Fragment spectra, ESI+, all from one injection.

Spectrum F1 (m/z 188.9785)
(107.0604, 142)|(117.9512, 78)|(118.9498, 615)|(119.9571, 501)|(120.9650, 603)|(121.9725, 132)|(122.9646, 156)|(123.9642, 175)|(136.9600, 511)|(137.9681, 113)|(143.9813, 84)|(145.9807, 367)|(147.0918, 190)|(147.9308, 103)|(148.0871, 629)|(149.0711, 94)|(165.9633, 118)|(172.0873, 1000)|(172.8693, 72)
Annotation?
Likely inorganic or metal-containing ion. Confidence 0.80. It comes off at 614 s.

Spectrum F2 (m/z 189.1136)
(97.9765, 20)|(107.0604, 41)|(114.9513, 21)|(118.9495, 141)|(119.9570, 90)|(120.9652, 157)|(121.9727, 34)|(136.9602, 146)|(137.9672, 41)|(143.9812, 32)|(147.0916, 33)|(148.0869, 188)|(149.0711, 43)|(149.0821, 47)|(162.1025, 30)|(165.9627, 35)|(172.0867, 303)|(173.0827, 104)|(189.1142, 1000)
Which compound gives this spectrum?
Composition C10H13N4+; not identified further. It comes off at 616 s.

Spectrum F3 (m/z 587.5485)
(57.0340, 72) "C3H5O+"|(59.0496, 386) "C3H7O+"|(90.8992, 55)|(117.0913, 70) "C6H13O2+"|(257.0474, 57)|(284.2987, 64)|(587.5488, 1000) "precursor"
Annotation?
Tentatively N-[2-(hexadecanoylamino)ethyl]octadecanamide, CCCCCCCCCCCCCCCCCC(=O)NCCNC(=O)CCCCCCCCCCCCCCC or a related isomer (C36H72N2O2, [M+Na]+). This ion alone may not settle the call. Confidence 0.69. It comes off at 625 s.

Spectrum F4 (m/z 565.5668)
(62.8894, 34)|(105.9497, 34)|(210.1205, 47)|(246.9898, 36)|(281.2955, 284) "C18H37N2+"|(282.2785, 1000) "C18H36NO+"|(283.2820, 53)|(299.3054, 243) "C18H39N2O+"|(309.3271, 304) "C20H41N2+"|(310.3093, 851) "C20H40NO+"|(311.3127, 56)|(314.0068, 46)|(327.3368, 189) "C20H43N2O+"|(518.0986, 45)|(527.2548, 39)|(540.3007, 39)
What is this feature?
Likely N-[2-(hexadecanoylamino)ethyl]octadecanamide, CCCCCCCCCCCCCCCCCC(=O)NCCNC(=O)CCCCCCCCCCCCCCC or a close isomer (C36H72N2O2, [M+H]+). Confidence 0.73. It comes off at 628 s.
Candidates for C36H72N2O2 [M+H]+, with the chance of each: N-[2-(hexadecanoylamino)ethyl]octadecanamide, CCCCCCCCCCCCCCCCCC(=O)NCCNC(=O)CCCCCCCCCCCCCCC: 0.73 | other: 0.27

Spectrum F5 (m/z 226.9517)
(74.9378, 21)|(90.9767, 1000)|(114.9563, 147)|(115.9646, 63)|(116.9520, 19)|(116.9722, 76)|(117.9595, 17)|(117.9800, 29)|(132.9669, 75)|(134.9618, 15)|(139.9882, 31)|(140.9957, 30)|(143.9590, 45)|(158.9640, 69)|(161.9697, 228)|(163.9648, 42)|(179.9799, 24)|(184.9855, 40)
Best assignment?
Likely inorganic or metal-containing ion. Confidence 0.80. It comes off at 622 s.

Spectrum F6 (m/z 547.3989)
(54.0370, 18)|(57.0704, 339) "C4H9+"|(71.0858, 513) "C5H11+"|(113.1325, 106) "C8H17+"|(193.0130, 850) "C9H5O5+"|(194.0172, 40)|(278.7308, 22)|(305.1381, 1000) "C17H21O5+"|(306.1414, 51)|(346.1648, 49)|(389.9109, 25)
What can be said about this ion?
Ion C33H55O6+, likely [M+H]+ of C33H54O6; structure open. Confidence 1.00. It comes off at 616 s.
Candidates for C33H54O6 [M+H]+, with the chance of each: Tris(2-ethylhexyl)trimellitate, CCCCC(CC)COC(=O)c1ccc(C(=O)OCC(CC)CCCC)c(C(=O)OCC(CC)CCCC)c1: 0.30 | tris(6-methylheptyl) benzene-1,2,4-tricarboxylate, CC(C)CCCCCOC(=O)c1ccc(C(=O)OCCCCCC(C)C)c(C(=O)OCCCCCC(C)C)c1: 0.12 | trioctyl benzene-1,2,4-tricarboxylate, CCCCCCCCOC(=O)c1ccc(C(=O)OCCCCCCCC)c(C(=O)OCCCCCCCC)c1: 0.11 | tris(2-ethylhexyl) benzene-1,2,3-tricarboxylate, CCCCC(CC)COC(=O)c1cccc(C(=O)OCC(CC)CCCC)c1C(=O)OCC(CC)CCCC: 0.04 | tris(6-methylheptyl) benzene-1,2,3-tricarboxylate, CC(C)CCCCCOC(=O)c1cccc(C(=O)OCCCCCC(C)C)c1C(=O)OCCCCCC(C)C: 0.04 | other: 0.39

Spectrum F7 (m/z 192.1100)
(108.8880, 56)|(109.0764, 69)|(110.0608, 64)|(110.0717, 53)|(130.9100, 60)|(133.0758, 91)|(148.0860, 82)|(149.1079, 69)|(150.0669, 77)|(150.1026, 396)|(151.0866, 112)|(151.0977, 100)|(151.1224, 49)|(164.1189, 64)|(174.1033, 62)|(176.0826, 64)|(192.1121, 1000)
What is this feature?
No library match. No confident formula. By mass alone: 150.1026 C8H12N3+, 110.0608 C6H8NO+, 109.0764 C6H9N2+. It comes off at 611 s.

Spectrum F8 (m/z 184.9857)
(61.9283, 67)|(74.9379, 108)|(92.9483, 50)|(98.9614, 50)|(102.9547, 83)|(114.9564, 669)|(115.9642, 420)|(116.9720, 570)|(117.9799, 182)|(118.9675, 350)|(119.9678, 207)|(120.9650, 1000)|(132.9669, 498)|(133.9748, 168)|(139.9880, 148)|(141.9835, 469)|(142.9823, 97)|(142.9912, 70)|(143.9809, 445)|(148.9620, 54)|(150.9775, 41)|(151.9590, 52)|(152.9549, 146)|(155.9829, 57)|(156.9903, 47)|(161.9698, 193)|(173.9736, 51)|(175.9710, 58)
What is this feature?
Likely inorganic or metal-containing ion. Confidence 0.80. It comes off at 623 s.

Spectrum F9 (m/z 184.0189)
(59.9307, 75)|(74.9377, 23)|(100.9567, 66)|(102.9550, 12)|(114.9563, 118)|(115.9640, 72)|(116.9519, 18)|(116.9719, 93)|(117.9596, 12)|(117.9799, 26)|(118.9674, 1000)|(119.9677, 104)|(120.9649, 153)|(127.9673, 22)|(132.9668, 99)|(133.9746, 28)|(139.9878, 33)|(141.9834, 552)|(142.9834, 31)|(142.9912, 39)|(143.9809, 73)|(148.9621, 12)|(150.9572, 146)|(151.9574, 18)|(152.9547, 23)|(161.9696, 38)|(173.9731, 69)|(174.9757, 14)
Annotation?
Likely inorganic or metal-containing ion. Confidence 0.80. It comes off at 629 s.

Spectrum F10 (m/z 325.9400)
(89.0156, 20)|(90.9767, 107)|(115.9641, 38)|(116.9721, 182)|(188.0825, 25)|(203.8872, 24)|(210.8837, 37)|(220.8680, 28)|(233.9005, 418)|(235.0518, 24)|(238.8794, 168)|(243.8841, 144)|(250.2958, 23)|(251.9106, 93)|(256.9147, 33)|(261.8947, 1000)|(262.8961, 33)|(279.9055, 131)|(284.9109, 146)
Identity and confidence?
Likely inorganic or metal-containing ion. Confidence 0.80. It comes off at 613 s.

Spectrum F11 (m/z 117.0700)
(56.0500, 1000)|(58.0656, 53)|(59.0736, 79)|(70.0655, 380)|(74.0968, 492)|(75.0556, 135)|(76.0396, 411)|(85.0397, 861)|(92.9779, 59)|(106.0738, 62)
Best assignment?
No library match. No confident formula. It comes off at 618 s.

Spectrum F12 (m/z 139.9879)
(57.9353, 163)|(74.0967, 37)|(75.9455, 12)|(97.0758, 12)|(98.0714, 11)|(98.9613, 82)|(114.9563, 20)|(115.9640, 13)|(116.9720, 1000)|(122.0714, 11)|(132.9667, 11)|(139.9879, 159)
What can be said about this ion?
Probably not a sample metabolite as such: nickel adduct ion, NiC4H6N2+. Confidence 0.60. It comes off at 630 s.

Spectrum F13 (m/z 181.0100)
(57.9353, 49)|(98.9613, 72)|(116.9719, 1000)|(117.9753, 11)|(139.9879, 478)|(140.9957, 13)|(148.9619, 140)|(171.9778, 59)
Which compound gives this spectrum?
Likely inorganic or metal-containing ion. Confidence 0.80. It comes off at 622 s.

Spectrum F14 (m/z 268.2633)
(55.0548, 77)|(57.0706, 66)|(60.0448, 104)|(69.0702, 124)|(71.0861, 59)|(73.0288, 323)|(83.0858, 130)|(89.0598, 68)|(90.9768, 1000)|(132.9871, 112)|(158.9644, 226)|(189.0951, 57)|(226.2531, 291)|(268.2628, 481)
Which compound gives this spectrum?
Ion formula probably C17H34NO+. This scan alone may not settle the call. Much of the strong signal is not assigned to this ion. It comes off at 620 s.

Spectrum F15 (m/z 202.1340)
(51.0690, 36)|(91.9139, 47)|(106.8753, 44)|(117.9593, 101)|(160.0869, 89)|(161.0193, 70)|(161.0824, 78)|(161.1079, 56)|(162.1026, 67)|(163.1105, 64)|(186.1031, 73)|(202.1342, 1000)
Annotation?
Composition C12H16N3+; not identified further. This scan alone may not settle the call. It comes off at 631 s.

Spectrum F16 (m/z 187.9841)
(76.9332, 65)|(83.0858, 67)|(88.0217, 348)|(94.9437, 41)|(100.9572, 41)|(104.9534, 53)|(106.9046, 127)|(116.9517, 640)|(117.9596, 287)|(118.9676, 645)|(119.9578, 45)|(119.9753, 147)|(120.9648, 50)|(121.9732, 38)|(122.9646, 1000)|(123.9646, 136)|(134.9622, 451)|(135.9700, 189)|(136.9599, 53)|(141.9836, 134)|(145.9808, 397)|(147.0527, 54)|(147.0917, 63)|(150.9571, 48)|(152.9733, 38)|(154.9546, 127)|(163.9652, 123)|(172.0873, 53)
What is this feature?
Likely inorganic or metal-containing ion. Confidence 0.80. It comes off at 627 s.

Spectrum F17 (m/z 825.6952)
(55.0547, 150) "C4H7+"|(57.0704, 677) "C4H9+"|(67.0546, 501) "C5H7+"|(69.0703, 514) "C5H9+"|(71.0859, 594) "C5H11+"|(79.0545, 119) "C6H7+"|(81.0701, 783) "C6H9+"|(83.0857, 485) "C6H11+"|(85.1014, 329) "C6H13+"|(93.0700, 201) "C7H9+"|(95.0856, 1000) "C7H11+"|(97.1012, 303) "C7H13+"|(107.0856, 130) "C8H11+"|(109.1013, 623) "C8H13+"|(111.1169, 142) "C8H15+"|(121.1013, 238) "C9H13+"|(123.1169, 248) "C9H15+"|(135.1169, 195) "C10H15+"|(137.1323, 112) "C10H17+"|(151.1478, 45) "C11H19+"|(183.1743, 41) "C12H23O+"|(521.4545, 161)|(523.4718, 115)|(543.4356, 213)|(545.4536, 88) "C33H62NaO4+"|(547.4720, 82)|(569.4530, 96) "C35H62NaO4+"|(825.6940, 550) "precursor"
Which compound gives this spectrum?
Ion formula probably C51H94NaO6+. Confidence 0.74. It comes off at 632 s.

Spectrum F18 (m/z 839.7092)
(57.0340, 329) "C3H5O+"|(57.0705, 69) "C4H9+"|(59.0496, 1000) "C3H7O+"|(62.0856, 48)|(67.0548, 70) "C5H7+"|(69.0704, 64) "C5H9+"|(71.0857, 111) "C5H11+"|(81.0701, 116) "C6H9+"|(87.0442, 131) "C4H7O2+"|(88.0757, 345)|(95.0857, 312) "C7H11+"|(97.1014, 79) "C7H13+"|(99.0801, 90) "C6H11O+"|(115.0755, 252) "C6H11O2+"|(117.0912, 345) "C6H13O2+"|(123.1166, 82) "C9H15+"|(157.1233, 82) "C9H17O2+"|(175.1336, 66) "C9H19O3+"|(184.0495, 62)|(618.8418, 68)
Identity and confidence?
Ion formula probably C52H96NaO6+. The call may need more than this one scan. Confidence 0.51. It comes off at 610 s.

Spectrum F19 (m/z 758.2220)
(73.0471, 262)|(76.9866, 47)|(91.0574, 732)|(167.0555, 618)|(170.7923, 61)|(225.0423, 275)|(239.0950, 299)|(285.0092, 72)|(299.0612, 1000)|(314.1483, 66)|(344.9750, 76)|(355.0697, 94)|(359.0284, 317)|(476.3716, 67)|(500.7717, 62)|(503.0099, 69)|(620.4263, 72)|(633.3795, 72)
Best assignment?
Likely siloxane background ion. Confidence 0.95. It comes off at 621 s.

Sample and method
Species: Escherichia coli
MS platform: Q Exactive
Preparation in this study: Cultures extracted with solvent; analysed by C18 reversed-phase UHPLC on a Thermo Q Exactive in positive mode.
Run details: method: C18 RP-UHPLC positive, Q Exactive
Study: cheese cultures - Jan 2018
Accession: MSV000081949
